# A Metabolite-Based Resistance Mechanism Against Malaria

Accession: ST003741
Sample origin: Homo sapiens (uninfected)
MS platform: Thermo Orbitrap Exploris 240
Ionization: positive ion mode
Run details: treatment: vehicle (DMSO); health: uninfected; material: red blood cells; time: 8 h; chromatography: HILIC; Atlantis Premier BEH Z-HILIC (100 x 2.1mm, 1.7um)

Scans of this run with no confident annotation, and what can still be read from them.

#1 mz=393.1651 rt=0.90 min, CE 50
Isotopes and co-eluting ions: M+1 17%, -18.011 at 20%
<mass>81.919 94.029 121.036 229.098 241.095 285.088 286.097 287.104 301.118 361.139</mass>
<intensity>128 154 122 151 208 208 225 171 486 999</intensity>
<label>"" "C5H4NO+" "" "C13H13N2O2+" "C11H15NO5+•" "" "" "" "C16H17N2O4+ (C3H8O3 lost)" "C18H21N2O6+ (CH4O lost)"</label>
Best ion formula, uncertain: C19H25N2O7+. Another ion of the same compound would help confirm this.

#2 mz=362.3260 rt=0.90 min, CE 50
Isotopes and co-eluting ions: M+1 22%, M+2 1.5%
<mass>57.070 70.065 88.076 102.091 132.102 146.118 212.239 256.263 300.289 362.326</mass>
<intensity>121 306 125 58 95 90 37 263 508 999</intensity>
<label>"C4H9+" "C4H8N+" "C4H10NO+" "C5H12NO+" "C6H14NO2+" "C7H16NO2+" "" "C16H34NO+" "C18H38NO2+ (C2H6O2 lost)" "C20H44NO4+ precursor"</label>
[M+H]+ of C20H43NO4; a weak lead is CCCCCCCCCCCCN(CCOCCO)CCOCCO or something close to it. Class: Organonitrogen compounds.
Structure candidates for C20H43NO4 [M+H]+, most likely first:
0.55 CCCCCCCCCCCCN(CCOCCO)CCOCCO
0.45 something else

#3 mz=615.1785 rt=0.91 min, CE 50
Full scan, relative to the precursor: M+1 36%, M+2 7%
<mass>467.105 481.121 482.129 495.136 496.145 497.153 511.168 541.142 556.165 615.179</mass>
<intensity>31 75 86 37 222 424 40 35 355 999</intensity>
Tentative formulas, best first: C27H32N2NaO13+ (95% of fragment height); C33H31N2O8S+ (95% of fragment height). The first would be C27H32N2O13 as [M+Na]+. Under C27H32N2NaO13+: main product ions: 541.142 C24H26N2NaO11+, 511.168 C24H28N2NaO9+, 497.153 C23H26N2NaO9+, 496.145 C22H26NO12+, 495.136 C23H24N2NaO9+, 482.129 C21H24NO12+, 481.121 C22H22N2NaO9+, 467.105 C21H20N2NaO9+. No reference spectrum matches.

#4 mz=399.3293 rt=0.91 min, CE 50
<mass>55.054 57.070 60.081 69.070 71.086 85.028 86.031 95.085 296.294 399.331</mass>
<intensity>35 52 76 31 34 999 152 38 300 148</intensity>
Composition C23H44NO4+; not identified further. The selected precursor is its M+1 isotope peak.

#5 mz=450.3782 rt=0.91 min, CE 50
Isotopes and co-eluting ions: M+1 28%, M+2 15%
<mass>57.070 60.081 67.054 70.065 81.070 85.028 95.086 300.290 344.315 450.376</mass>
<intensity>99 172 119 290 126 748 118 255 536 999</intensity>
Tentative formulas, best first: C24H52NO6+ (91% of fragment height). Under C24H52NO6+: fragments: 344.315 C20H42NO3+, 300.290 C18H38NO2+, 95.086 C7H11+, 85.028 C4H5O2+, 81.070 C6H9+, 67.054 C5H7+, 57.070 C4H9+. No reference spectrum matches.

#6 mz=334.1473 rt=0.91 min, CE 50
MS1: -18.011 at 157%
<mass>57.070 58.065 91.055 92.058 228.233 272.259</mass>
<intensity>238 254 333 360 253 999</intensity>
Best ion formula, uncertain: C17H21N2O5+. The selected precursor is its M+1 isotope peak.

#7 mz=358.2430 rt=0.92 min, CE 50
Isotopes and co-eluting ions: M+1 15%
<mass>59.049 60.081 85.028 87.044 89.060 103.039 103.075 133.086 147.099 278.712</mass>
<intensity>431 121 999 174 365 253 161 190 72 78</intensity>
<label>"C3H7O+" "" "C4H5O2+" "C4H7O2+" "C4H9O2+" "C4H7O3+" "C5H11O2+" "C6H13O3+" "" ""</label>
Tentatively COCCOCCOCCOCCOCCOCCOCCO (C15H32O8, [M+NH4]+). Class: Organooxygen compounds.
Structure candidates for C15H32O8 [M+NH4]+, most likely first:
0.63 COCCOCCOCCOCCOCCOCCOCCO
0.37 something else

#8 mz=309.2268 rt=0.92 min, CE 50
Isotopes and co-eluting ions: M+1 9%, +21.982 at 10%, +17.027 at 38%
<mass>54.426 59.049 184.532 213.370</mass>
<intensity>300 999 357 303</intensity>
<label>"" "C3H7O+" "" ""</label>
[M+H]+ of C15H32O6, probably PPG (5), CC(O)COC(C)COC(C)COC(C)COC(C)CO. Class: Organooxygen compounds. A better scan would help confirm this.
Structure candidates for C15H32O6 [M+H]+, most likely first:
0.77 PPG (5), CC(O)COC(C)COC(C)COC(C)COC(C)CO
0.07 CC(O)COC(C)COCC(C)OCC(C)OCC(C)O
0.03 CC(O)COCC(C)OC(C)COCC(C)OC(C)CO
0.13 something else

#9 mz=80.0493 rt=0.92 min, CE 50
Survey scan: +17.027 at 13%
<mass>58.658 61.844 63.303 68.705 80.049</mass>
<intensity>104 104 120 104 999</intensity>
Best ion formula, uncertain: C5H6N+. Possibly formed in the source.

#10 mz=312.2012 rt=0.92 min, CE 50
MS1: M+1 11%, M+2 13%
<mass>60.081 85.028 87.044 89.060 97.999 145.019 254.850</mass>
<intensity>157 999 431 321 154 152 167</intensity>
<label>"C3H10N+" "C4H5O2+" "C4H7O2+" "C4H9O2+" "" "" ""</label>
Best ion formula, uncertain: C13H30NO7+. A better scan would help confirm this.

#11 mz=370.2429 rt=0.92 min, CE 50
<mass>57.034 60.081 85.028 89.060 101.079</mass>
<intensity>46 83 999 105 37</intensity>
<label>"C3H5O+" "" "C4H5O2+" "C4H9O2+" ""</label>
C16H36NO8+; most likely C16H32O8 as [M+NH4]+. No structure assigned. A better scan would help confirm this. The spectrum may be mixed.
Structure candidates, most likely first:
0.31 1,4,7,10,13,16,19,22-octaoxacyclotetracosane, C1COCCOCCOCCOCCOCCOCCOCCO1 as [M+NH4]+
0.04 NCCOCCOCCOCCOCCOCCOCCOCCO as [M+H]+
0.65 something else

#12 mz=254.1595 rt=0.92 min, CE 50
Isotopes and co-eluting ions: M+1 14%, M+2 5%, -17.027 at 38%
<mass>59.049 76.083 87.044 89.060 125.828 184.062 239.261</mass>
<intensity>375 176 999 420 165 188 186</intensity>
<label>"C3H7O+" "" "C4H7O2+" "C4H9O2+" "" "" ""</label>
Best ion formula, uncertain: C10H24NO6+.

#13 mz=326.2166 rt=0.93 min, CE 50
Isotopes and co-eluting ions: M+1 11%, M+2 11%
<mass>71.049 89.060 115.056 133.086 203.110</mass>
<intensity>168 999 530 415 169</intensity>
<label>"C4H7O+" "C4H9O2+" "" "C6H13O3+" ""</label>
Best ion formula, uncertain: C14H32NO7+.
Structure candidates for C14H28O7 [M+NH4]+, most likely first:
0.14 21-Crown-7, C1COCCOCCOCCOCCOCCOCCO1
0.86 something else

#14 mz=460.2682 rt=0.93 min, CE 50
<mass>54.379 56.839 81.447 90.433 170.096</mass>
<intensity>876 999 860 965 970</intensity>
Best ion formula, uncertain: C26H38NO6+. A better scan would help confirm this. Some main peaks are unassigned, so the spectrum may be mixed. The spectrum may be mixed.

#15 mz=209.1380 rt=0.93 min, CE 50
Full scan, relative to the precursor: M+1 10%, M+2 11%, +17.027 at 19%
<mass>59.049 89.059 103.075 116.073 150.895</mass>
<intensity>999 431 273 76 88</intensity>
<label>"C3H7O+" "C4H9O2+" "C5H11O2+ from *CCOCCOC" "" ""</label>
[M+H]+ of C9H20O5, probably COCCOCCOCCOCCO. Class: Organooxygen compounds.
Structure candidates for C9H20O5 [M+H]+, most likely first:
0.79 COCCOCCOCCOCCO
0.21 something else

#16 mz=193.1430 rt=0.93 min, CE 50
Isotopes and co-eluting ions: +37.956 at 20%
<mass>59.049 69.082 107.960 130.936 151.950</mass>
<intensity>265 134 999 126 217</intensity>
Composition C9H21O4+; not identified further. A better scan would help confirm this. Some main peaks are unassigned, so the spectrum may be mixed.

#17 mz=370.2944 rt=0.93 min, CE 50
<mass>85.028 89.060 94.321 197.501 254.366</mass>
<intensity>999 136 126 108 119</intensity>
<label>"C4H5O2+" "" "" "" ""</label>
Composition C21H40NO4+; not identified further. Class: Fatty Acyls.

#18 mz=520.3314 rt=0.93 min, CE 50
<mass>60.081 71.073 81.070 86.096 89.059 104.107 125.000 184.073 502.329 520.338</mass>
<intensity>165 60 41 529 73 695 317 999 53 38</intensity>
Small ions: 104.107 C5H14NO+, 89.059 C4H9O2+, 86.096 C5H12N+, 60.081 C3H10N+. No formula scored well. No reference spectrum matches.

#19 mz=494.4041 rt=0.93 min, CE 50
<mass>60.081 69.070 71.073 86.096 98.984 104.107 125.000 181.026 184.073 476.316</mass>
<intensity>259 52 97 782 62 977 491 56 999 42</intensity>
Small ions: 104.107 C5H14NO+, 86.096 C5H12N+, 69.070 C5H9+, 60.081 C3H10N+. No formula scored well. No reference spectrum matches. The spectrum may be mixed.

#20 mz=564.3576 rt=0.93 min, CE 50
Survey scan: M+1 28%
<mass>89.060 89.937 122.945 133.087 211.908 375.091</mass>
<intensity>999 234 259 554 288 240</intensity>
<label>"C4H9O2+ from *CCOCCO" "" "" "C6H13O3+ from *CCOCCOCCO" "" ""</label>
[M+NH4]+ of C24H50O13, probably dodecaethylene glycol, OCCOCCOCCOCCOCCOCCOCCOCCOCCOCCOCCOCCO.
Structure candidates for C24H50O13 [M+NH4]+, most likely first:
0.76 dodecaethylene glycol, OCCOCCOCCOCCOCCOCCOCCOCCOCCOCCOCCOCCO
0.24 something else

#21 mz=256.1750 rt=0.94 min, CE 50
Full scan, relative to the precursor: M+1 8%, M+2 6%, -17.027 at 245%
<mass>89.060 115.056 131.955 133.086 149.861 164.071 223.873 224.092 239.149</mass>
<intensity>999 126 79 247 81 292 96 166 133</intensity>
<label>"C4H9O2+" "" "" "C6H13O3+" "" "" "" "" "C10H23O6+ (NH3 lost)"</label>
[M+NH4]+ of C10H22O6; a weak lead is pentaethylene glycol, OCCOCCOCCOCCOCCO or something close to it.
Structure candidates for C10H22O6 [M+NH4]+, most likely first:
0.49 pentaethylene glycol, OCCOCCOCCOCCOCCO
0.51 something else

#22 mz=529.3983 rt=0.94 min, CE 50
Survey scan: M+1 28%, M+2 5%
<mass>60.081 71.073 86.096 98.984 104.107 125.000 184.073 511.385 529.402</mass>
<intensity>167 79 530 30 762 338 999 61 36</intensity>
Small ions: 104.107 C5H14NO+, 86.096 C5H12N+, 60.081 C3H10N+. Tentative formulas, best first: C25H58N2O7P+ (93% of fragment height). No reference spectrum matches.

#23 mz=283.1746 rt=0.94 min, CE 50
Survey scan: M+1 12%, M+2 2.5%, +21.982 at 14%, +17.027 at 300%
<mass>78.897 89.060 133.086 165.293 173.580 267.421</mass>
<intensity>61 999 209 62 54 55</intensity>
<label>"" "C4H9O2+" "C6H13O3+" "" "" ""</label>
[M+H]+ of C12H26O7; a weak lead is Hexaethylene glycol, OCCOCCOCCOCCOCCOCCO or something close to it.
Structure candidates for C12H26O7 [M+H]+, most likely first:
0.49 Hexaethylene glycol, OCCOCCOCCOCCOCCOCCO
0.51 something else

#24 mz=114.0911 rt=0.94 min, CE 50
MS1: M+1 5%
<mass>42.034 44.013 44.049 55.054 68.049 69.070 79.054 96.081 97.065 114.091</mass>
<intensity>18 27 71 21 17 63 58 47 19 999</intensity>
<label>"C2H4N+ (C4H8O lost)" "CH2NO+ (C5H10 lost)" "C2H6N+ (C4H6O lost)" "C4H7+ (C2H5NO lost)" "C4H6N+ (C2H6O lost)" "C5H9+ (CH3NO lost)" "C6H7+ (H2O + NH3 lost)" "C6H10N+ (H2O lost)" "C6H9O+ (NH3 lost)" "C6H12NO+ precursor"</label>
[M+H]+ of C6H11NO, probably Caprolactam, OC1=NCCCCC1. Class: Lactams.
Structure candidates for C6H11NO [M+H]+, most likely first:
0.80 Caprolactam, OC1=NCCCCC1
0.09 Cyclohexanone oxime, ON=C1CCCCC1
0.11 something else

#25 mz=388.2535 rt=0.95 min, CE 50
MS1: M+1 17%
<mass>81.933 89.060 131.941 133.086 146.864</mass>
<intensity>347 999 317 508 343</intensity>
<label>"" "C4H9O2+ from *CCOCCO" "" "C6H13O3+ from *CCOCCOCCO" ""</label>
[M+NH4]+ of C16H34O9, probably Octaethylene glycol, OCCOCCOCCOCCOCCOCCOCCOCCO.
Structure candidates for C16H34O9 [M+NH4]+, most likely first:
0.83 Octaethylene glycol, OCCOCCOCCOCCOCCOCCOCCOCCO
0.17 something else

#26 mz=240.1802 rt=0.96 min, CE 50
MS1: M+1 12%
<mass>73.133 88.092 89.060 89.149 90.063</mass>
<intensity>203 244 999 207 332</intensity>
<label>"" "" "C4H9O2+" "" ""</label>
Best ion formula, uncertain: C10H26NO5+. A better scan would help confirm this.

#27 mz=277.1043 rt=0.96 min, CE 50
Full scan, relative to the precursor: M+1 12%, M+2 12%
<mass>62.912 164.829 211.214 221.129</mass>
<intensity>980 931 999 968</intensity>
Best ion formula, uncertain: C10H22KO6+. Another ion of the same compound would help confirm this. Some main peaks are unassigned, so the spectrum may be mixed.

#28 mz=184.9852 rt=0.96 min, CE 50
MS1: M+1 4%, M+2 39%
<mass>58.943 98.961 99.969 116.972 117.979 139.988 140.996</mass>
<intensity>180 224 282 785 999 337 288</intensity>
Likely inorganic or metal-containing ion.

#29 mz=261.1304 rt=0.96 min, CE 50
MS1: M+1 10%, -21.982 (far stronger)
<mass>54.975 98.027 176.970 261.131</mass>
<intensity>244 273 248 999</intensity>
Composition C10H22NaO6+; not identified further. Another ion of the same compound would help confirm this.

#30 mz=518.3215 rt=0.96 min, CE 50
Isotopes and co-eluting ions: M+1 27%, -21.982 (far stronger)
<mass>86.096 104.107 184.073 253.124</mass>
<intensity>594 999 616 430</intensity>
<label>"C5H12N+" "C5H14NO+" "" ""</label>
Probably LPC 16:0, C24H50NO7P, as [M+Na]+. Another ion of the same compound would help confirm this.
